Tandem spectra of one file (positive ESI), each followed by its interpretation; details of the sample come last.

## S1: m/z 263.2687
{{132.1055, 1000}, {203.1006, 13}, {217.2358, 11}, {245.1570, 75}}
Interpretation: Best ion formula, uncertain: C14H35N2O2+. A better scan would help confirm this. Much of the strong signal is not assigned to this ion. Retention 1525 s.

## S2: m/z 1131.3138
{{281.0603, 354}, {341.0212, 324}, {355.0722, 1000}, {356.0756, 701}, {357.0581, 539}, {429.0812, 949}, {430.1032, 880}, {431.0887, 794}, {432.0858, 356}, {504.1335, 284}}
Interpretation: Best ion formula, uncertain: C50H60NaO28+. Retention 1528 s.
Peak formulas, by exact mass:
357.0581 C16H14NaO8+
429.0812 C21H17O10+
432.0858 C15H21NaO13+•

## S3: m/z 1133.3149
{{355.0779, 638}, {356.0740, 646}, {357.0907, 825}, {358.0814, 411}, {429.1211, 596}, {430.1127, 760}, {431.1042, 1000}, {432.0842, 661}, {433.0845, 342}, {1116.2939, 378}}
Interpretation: Likely siloxane background ion. A better scan would help confirm this. Retention 1531 s.

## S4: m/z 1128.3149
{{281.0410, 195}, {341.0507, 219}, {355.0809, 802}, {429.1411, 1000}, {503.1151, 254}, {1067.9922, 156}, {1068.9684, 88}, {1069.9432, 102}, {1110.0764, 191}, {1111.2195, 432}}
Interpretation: Likely siloxane background ion. A better scan would help confirm this. Retention 1541 s.

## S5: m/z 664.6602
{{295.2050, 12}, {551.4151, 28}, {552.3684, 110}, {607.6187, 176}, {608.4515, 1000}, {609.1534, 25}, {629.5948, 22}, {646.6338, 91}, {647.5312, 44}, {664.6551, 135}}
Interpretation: Best ion formula, uncertain: C43H86NO3+. A better scan would help confirm this. Much of the strong signal is not assigned to this ion. Retention 1544 s.

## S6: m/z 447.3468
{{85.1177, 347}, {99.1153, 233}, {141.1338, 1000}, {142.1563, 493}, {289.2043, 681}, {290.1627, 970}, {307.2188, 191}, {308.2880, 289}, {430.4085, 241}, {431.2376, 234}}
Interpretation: Best ion formula, uncertain: C28H47O4+. A better scan would help confirm this. Much of the strong signal is not assigned to this ion. Retention 1545 s.

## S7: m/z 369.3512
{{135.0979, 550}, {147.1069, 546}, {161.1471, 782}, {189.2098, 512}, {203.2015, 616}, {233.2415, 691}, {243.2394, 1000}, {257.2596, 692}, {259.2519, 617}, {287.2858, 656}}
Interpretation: Best ion formula, uncertain: C27H45+. A better scan would help confirm this. Much of the strong signal is not assigned to this ion. Retention 1548 s.

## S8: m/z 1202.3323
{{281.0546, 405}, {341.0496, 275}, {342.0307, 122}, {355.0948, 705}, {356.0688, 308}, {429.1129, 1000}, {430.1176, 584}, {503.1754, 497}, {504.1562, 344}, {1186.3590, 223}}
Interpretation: Likely siloxane background ion. A better scan would help confirm this. Retention 1548 s.

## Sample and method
Source: Homo sapiens
Instrument: LTQ Velos ETD
This injection: clinical group: reference population, no known metabolic disease; material: blood plasma; method: LC-MS/MS lipidomics positive mode
Project: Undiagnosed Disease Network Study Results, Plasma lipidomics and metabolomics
